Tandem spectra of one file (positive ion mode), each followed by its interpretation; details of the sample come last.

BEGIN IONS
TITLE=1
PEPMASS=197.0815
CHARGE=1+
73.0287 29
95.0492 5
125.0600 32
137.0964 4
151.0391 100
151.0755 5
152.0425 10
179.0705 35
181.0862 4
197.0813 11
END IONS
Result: Tentatively beta-Hydroxypropiovanillone, COc1cc(C(=O)CCO)ccc1O (C10H12O4, [M+H]+). Likely class: Organooxygen compounds. It comes off at 129 s.
Ranked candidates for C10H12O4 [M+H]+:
beta-Hydroxypropiovanillone, COc1cc(C(=O)CCO)ccc1O 56%
3-hydroxy-1-(3-hydroxy-4-methoxyphenyl)propan-1-one, COc1ccc(C(=O)CCO)cc1O 3%
something else 41%
Peak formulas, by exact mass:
197.0813 C10H13O4+ precursor
179.0705 C10H11O3+ loss of H2O
151.0755 C9H11O2+ loss of CH2O2
151.0391 C8H7O3+ loss of C2H6O
125.0600 C7H9O2+ loss of C3H4O2
95.0492 C6H7O+
73.0287 C3H5O2+

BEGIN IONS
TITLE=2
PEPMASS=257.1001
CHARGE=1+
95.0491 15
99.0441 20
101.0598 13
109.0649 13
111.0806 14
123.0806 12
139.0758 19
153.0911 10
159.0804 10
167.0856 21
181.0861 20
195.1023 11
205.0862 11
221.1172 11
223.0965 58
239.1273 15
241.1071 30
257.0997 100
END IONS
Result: Small ions: 111.0806 C7H11O+, 101.0598 C5H9O2+, 99.0441 C5H7O2+, 95.0491 C6H7O+. It comes off at 129 s.

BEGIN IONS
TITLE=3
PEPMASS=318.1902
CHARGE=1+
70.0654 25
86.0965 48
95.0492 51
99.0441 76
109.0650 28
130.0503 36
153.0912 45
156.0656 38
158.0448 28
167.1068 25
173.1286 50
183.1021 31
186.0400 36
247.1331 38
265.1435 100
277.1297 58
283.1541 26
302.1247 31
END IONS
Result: Ion formula probably C15H28NO6+. This scan alone may not settle the call. It comes off at 130 s.
Peak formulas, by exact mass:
283.1541 C15H23O5+ loss of H2O + NH3
265.1435 C15H21O4+ loss of 2 H2O + NH3
247.1331 C15H19O3+ loss of H9NO3
183.1021 C10H15O3+
167.1068 C10H15O2+
158.0448 C6H8NO4+
156.0656 C7H10NO3+
153.0912 C9H13O2+
130.0503 C5H8NO3+
109.0650 C7H9O+
99.0441 C5H7O2+
95.0492 C6H7O+
86.0965 C5H12N+
70.0654 C4H8N+

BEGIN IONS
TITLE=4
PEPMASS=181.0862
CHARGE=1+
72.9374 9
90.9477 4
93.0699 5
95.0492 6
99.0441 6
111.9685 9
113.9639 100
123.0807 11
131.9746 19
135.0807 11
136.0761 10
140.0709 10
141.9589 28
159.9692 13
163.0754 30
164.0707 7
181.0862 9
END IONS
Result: Ion formula C10H13O3+; adduct and structure open. This scan alone may not settle the call. Some main peaks are unassigned, so the spectrum may be mixed. It comes off at 132 s.

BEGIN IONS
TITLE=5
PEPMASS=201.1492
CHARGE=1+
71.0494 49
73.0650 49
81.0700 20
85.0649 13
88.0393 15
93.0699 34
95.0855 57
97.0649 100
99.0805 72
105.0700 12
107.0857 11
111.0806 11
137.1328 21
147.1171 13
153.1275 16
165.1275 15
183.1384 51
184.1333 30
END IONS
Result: C11H21O3+; most likely C11H20O3 as [M+H]+. No structure assigned. It comes off at 134 s.
Peak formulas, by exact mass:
183.1384 C11H19O2+ loss of H2O
165.1275 C11H17O+ loss of 2 H2O
153.1275 C10H17O+ loss of CH4O2
147.1171 C11H15+ loss of 3 H2O
137.1328 C10H17+ loss of CH2O2 + H2O
111.0806 C7H11O+ loss of C4H10O2
107.0857 C8H11+ loss of C3H10O3
105.0700 C8H9+ loss of C3H12O3
99.0805 C6H11O+
97.0649 C6H9O+
95.0855 C7H11+
93.0699 C7H9+
85.0649 C5H9O+
81.0700 C6H9+
73.0650 C4H9O+
71.0494 C4H7O+

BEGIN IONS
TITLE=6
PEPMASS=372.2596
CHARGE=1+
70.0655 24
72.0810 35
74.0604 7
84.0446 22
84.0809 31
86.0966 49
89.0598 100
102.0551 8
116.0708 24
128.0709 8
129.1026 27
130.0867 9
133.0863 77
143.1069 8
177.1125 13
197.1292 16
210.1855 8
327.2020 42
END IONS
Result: Ion formula probably C16H38NO8+. This scan alone may not settle the call. It comes off at 134 s.
Peak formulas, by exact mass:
327.2020 C14H31O8+ loss of C2H7N
210.1855 C13H24NO+
177.1125 C8H17O4+
143.1069 C8H15O2+
133.0863 C6H13O3+
89.0598 C4H9O2+

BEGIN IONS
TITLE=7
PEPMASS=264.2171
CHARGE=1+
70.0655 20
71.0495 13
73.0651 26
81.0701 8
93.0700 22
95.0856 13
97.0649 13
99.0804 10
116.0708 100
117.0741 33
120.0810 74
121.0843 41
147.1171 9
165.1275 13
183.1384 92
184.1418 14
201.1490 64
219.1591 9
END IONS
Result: Ion formula probably C13H30NO4+. It comes off at 134 s.
Peak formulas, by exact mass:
219.1591 C11H23O4+ loss of C2H7N
201.1490 C11H21O3+ loss of C2H9NO
183.1384 C11H19O2+ loss of C2H11NO2
165.1275 C11H17O+ loss of C2H13NO3
147.1171 C11H15+
99.0804 C6H11O+
97.0649 C6H9O+
95.0856 C7H11+
93.0700 C7H9+
81.0701 C6H9+
73.0651 C4H9O+
71.0495 C4H7O+

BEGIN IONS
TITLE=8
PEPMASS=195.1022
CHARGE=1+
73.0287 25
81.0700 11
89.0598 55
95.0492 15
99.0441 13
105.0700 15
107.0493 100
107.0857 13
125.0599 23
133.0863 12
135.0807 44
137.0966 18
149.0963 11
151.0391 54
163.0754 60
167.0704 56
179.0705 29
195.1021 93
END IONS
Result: C11H15O3+; most likely C11H14O3 as [M+H]+. No structure assigned. It comes off at 137 s.
Peak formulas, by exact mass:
195.1021 C11H15O3+ precursor
179.0705 C10H11O3+ loss of CH4
167.0704 C9H11O3+ loss of C2H4
163.0754 C10H11O2+ loss of CH4O
151.0391 C8H7O3+ loss of C3H8
149.0963 C10H13O+ loss of CH2O2
137.0966 C9H13O+ loss of C2H2O2
135.0807 C9H11O+ loss of C2H4O2
125.0599 C7H9O2+ loss of C4H6O
107.0857 C8H11+ loss of C3H4O3
107.0493 C7H7O+ loss of C4H8O2
105.0700 C8H9+ loss of C3H6O3
99.0441 C5H7O2+ loss of C6H8O
95.0492 C6H7O+
81.0700 C6H9+
73.0287 C3H5O2+

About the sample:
Organism or sample type: Homo sapiens
Instrument: Q Exactive
Study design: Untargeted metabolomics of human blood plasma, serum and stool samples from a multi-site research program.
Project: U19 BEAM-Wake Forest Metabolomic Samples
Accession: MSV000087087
